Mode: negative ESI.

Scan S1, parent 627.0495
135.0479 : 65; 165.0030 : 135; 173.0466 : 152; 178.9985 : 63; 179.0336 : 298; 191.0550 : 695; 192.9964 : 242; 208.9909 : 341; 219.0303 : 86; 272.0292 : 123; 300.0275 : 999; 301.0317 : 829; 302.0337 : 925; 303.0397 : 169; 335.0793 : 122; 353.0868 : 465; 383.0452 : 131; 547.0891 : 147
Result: Ion C25H23O15S2-, likely [M-H]- of C25H24O15S2; structure open. A better scan would help confirm this. The spectrum may be mixed. Observed at 224 s. Collision energy 30.
Assigned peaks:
  135.0479 C5H11O2S-
  165.0030 C4H5O7-
  173.0466 C8H13S2-
  192.9964 C9H5O3S-
  208.9909 C9H5O4S-
  353.0868 C16H17O9-
  547.0891 C25H23O12S- loss of SO3

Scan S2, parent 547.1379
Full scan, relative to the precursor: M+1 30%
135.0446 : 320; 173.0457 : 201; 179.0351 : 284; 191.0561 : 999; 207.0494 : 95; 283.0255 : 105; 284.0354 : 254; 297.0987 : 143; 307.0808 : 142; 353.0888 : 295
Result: Tentative composition C26H25O13-. What was isolated is the M+2 isotope of that ion. Observed at 224 s. Collision energy 30.

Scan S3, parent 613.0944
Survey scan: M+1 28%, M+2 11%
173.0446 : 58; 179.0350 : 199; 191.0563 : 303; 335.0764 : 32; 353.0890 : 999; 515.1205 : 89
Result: Ranked ion formulas (unconfirmed): C19H27N4O15P2- (score 0.25, explains 100%). Observed at 227 s. Collision energy 30.

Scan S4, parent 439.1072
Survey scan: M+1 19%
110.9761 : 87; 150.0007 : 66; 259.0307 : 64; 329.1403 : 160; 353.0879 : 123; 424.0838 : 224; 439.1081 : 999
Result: Tentative composition C20H23O9S-. Observed at 230 s. Collision energy 30.
Assigned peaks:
  110.9761 CH3O4S-
  329.1403 C19H21O5-
  353.0879 C16H17O9- loss of C4H6S
  424.0838 C19H20O9S-•
  439.1081 precursor
Candidates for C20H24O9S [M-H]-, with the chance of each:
  COc1cc(C2Oc3c(OC)cc(CCCOS(=O)(=O)O)cc3C2CO)ccc1O 0.16
  other 0.84

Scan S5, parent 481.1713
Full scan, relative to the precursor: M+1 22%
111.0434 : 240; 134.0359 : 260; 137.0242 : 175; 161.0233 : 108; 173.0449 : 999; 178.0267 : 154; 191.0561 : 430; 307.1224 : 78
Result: Tentative composition C23H29O11-. Observed at 248 s. Collision energy 30.
Assigned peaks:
  137.0242 C7H5O3-
  173.0449 C7H9O5-
  178.0267 C9H6O4-•
  191.0561 C7H11O6-

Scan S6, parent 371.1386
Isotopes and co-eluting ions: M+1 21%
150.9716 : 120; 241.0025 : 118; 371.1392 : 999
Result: Tentative composition C14H27O9S-. This ion alone may not settle the call. Observed at 258 s. Collision energy 30.

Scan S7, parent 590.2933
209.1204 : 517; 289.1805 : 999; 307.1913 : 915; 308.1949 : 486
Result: Tentative composition C28H45O13-. What was isolated is the M+1 isotope of that ion. Observed at 295 s. Collision energy 30.

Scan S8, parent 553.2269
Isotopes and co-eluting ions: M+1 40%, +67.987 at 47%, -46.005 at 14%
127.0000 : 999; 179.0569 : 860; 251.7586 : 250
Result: Tentative composition C28H35F2O9-. Observed at 297 s. Collision energy 30.
Assigned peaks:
  179.0569 C6H11O6-

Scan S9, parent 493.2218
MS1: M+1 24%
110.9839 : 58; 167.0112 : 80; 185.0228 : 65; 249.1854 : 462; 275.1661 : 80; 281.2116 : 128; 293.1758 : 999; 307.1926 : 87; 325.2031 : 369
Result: Ranked ion formulas (unconfirmed): C22H38O10P- (score 0.58, explains 90%). If right, neutral C22H39O10P, [M-H]-. Assuming C22H38O10P-: fragments: 325.2031 C18H29O5-, 307.1926 C18H27O4-, 293.1758 C17H25O4-, 281.2116 C17H29O3-, 275.1661 C17H23O3-, 249.1854 C16H25O2-, 185.0228 C4H10O6P-, 167.0112 C4H8O5P-. Observed at 310 s. Collision energy 30.

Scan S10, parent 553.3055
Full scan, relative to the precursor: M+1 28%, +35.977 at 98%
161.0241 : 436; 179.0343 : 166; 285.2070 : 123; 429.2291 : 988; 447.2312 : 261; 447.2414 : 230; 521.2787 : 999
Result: Losses from the precursor: CH4O to 521.2787. Ranked ion formulas (unconfirmed): C28H46N2O7P- (score 0.30, explains 100%). Observed at 314 s. Collision energy 30.

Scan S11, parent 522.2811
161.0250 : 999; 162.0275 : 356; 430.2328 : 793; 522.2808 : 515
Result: Tentative composition C28H41O9-. What was isolated is the M+1 isotope of that ion. Observed at 318 s. Collision energy 30.

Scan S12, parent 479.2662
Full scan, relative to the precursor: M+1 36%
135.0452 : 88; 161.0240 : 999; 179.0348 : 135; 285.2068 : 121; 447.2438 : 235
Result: Ranked ion formulas (unconfirmed): C26H39O8- (score 0.82, explains 81%). If right, neutral C26H40O8, [M-H]-. Assuming C26H39O8-: peaks explained: 285.2068 C16H29O4-, 179.0348 C9H7O4-, 161.0240 C9H5O3-, 135.0452 C8H7O2-. Observed at 326 s. Collision energy 30.

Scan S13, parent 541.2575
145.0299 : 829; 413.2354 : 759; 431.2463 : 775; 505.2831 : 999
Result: Tentative composition C28H42ClO8-. This ion alone may not settle the call. Observed at 331 s. Collision energy 30.

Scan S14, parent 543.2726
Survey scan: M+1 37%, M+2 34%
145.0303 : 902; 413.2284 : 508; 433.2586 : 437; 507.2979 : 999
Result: Tentative composition C28H44ClO8-. This ion alone may not settle the call. Observed at 333 s. Collision energy 30.
Assigned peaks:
  145.0303 C9H5O2-
  433.2586 C25H37O6-
  507.2979 C28H43O8- loss of HCl

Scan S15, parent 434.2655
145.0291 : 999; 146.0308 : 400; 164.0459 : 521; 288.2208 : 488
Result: Tentative composition C25H37O6-. What was isolated is the M+1 isotope of that ion. Observed at 347 s. Collision energy 30.

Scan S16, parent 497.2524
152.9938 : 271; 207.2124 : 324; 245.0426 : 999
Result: Tentative composition C22H42O10P-. Observed at 359 s. Collision energy 30.
Assigned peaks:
  207.2124 C15H27-
  245.0426 C6H14O8P-

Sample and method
Species: Ipomoea batatas
Instrument: Shimadzu LCMS-9030
Extract: 80% methanol
Method: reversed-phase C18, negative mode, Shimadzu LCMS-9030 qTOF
Strain: Atacama
Material: leaves
Sample: chromatography: Reversed phase; Shim pack Velox C18 (100 x 2.1 mm, 2.7 um); sample source: leaves Biological Replication
Data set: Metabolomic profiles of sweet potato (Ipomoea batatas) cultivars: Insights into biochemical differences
